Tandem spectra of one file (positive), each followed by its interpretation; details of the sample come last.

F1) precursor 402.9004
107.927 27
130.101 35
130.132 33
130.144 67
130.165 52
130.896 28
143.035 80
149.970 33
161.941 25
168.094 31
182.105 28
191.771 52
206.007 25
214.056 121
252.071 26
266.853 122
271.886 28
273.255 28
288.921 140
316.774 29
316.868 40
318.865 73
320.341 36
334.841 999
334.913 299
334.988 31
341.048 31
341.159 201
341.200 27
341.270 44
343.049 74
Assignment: Likely inorganic or metal-containing ion. This scan alone may not settle the call. Observed at 0.9 min.

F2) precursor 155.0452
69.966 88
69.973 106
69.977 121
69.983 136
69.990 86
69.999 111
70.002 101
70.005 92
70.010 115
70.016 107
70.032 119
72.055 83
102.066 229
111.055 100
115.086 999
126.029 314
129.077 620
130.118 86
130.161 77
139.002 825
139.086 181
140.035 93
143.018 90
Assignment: Unassigned. Observed at 1.3 min.

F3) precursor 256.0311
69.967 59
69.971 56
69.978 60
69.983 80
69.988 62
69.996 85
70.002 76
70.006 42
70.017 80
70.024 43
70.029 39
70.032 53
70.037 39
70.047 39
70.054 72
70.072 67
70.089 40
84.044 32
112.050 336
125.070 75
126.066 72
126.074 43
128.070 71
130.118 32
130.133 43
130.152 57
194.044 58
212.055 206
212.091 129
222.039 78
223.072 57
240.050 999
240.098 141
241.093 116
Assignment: No confident match or formula. Observed at 1.3 min.

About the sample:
Organism: Homo sapiens
Mass spectrometer: LTQ Orbitrap
Time: 240 min
Material: urine
Method: positive ionization, DDA, LTQ Orbitrap
Treatment: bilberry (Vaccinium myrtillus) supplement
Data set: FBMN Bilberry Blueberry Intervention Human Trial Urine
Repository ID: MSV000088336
